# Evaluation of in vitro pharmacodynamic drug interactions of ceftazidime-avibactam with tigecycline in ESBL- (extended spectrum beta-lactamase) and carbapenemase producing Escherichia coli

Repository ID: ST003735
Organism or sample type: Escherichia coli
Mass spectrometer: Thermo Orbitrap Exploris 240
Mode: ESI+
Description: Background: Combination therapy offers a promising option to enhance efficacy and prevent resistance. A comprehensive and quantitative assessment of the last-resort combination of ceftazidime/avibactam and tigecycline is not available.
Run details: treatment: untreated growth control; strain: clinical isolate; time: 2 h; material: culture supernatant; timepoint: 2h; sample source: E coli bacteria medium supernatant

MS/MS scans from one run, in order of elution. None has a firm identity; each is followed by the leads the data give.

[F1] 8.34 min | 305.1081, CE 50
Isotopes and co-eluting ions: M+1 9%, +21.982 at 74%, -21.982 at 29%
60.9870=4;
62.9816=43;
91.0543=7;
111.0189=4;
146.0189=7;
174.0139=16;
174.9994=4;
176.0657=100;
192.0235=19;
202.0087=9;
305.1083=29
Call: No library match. No confident formula. Neutral losses: C5H7NO3 to 176.0657. Low-mass fragments fit 91.0543 C7H7+.

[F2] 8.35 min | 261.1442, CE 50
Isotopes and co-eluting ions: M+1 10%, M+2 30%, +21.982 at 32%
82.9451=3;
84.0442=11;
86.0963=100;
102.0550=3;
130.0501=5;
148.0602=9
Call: [M+H]+ of C11H20N2O5; probably Leu-Glu, CC(C)CC(N)C(=O)NC(CCC(=O)O)C(=O)O or a near isomer. Likely class: Carboxylic acids and derivatives.
Chance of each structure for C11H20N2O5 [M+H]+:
Leu-Glu, CC(C)CC(N)C(=O)NC(CCC(=O)O)C(=O)O (0.88)
none of these (0.12)
Peaks:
84.0442 = C4H6NO+
86.0963 = C5H12N+
130.0501 = C5H8NO3+
148.0602 = C5H10NO4+

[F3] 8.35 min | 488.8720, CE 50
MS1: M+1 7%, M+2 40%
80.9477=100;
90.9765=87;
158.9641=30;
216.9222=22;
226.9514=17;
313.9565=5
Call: Reads as inorganic or metal-containing ion.

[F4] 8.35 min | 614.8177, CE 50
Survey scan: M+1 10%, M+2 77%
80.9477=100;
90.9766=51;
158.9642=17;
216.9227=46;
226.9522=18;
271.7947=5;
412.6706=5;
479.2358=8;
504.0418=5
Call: Reads as inorganic or metal-containing ion.

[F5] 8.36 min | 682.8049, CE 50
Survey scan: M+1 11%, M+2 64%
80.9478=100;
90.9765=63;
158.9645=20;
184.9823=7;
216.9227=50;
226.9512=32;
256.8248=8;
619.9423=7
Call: Reads as inorganic or metal-containing ion.

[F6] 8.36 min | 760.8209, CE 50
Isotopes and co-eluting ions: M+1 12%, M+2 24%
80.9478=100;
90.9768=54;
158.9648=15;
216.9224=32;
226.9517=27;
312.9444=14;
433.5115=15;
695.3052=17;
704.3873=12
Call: Probably not a sample metabolite as such: salt cluster ion, C10H10O20ClNa12+.

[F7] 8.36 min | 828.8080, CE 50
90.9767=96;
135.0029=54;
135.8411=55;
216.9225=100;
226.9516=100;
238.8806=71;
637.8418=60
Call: Probably not a sample metabolite as such: salt cluster ion, C11H11O22ClNa13+. This scan alone may not settle the call.

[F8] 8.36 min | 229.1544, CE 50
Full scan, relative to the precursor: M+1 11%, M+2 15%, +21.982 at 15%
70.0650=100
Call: C11H21N2O3+; most likely C11H20N2O3 as [M+H]+. No structure assigned.
Chance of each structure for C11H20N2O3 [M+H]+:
Pro-ile, CCC(C)C(NC(=O)C1CCCN1)C(=O)O (0.42)
none of these (0.58)
Peaks:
70.0650 = C4H8N+

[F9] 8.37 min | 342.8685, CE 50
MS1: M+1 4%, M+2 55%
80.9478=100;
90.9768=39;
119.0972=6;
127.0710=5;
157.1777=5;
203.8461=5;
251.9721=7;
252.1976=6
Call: Probably not a sample metabolite as such: salt cluster ion, C3H3O6Cl2Na6+.

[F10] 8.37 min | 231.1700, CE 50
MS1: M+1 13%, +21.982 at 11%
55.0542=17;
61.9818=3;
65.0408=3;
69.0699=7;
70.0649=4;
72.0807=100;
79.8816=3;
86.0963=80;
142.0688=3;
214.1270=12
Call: [M+H]+ of C11H22N2O3; a weak lead is ValylIsoleucine, CCC(C)C(NC(=O)C(N)C(C)C)C(=O)O or something close to it. Likely class: Carboxylic acids and derivatives.
Peaks:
55.0542 = C4H7+
69.0699 = C5H9+
70.0649 = C4H8N+
72.0807 = C4H10N+
86.0963 = C5H12N+

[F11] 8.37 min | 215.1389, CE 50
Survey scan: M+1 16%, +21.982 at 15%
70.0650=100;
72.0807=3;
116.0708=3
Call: [M+H]+ of C10H18N2O3; probably H-Pro-Val-OH, CC(C)C(NC(=O)C1CCCN1)C(=O)O or a near isomer.
Chance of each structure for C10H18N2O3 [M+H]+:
H-Pro-Val-OH, CC(C)C(NC(=O)C1CCCN1)C(=O)O (0.78)
none of these (0.22)
Peaks:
70.0650 = C4H8N+

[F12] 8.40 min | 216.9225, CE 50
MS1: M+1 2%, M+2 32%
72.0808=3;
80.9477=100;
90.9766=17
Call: Probably not a sample metabolite as such: salt cluster ion, C2O2ClF3Na3+.

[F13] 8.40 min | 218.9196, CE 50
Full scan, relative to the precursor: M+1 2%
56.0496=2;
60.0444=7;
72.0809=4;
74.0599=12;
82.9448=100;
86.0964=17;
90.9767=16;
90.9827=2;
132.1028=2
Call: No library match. No confident formula.

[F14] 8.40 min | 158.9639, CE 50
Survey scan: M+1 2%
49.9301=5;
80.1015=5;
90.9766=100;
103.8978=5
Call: Reads as inorganic or metal-containing ion.

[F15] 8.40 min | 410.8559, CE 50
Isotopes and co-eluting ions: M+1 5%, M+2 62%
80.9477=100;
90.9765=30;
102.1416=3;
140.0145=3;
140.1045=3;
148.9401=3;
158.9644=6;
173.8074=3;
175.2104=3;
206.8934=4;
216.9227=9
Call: Reads as inorganic or metal-containing ion.

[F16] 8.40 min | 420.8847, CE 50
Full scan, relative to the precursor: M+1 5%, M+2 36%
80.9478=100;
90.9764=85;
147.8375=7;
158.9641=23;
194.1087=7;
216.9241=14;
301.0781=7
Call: Reads as inorganic or metal-containing ion.

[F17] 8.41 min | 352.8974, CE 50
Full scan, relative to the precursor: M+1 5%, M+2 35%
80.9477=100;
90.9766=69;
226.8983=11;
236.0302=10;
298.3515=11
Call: Reads as inorganic or metal-containing ion.

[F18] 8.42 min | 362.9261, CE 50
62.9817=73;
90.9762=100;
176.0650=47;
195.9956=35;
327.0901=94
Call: Probably not a sample metabolite as such: salt cluster ion, C5H5O10Na6+. The spectrum may be mixed.

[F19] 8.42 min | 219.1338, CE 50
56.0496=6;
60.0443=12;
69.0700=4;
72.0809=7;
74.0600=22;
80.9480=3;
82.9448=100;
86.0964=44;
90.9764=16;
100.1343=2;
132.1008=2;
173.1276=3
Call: C9H19N2O4+; most likely C9H18N2O4 as [M+H]+. No structure assigned. Much of the strong signal is not assigned to this ion. The spectrum may be mixed.
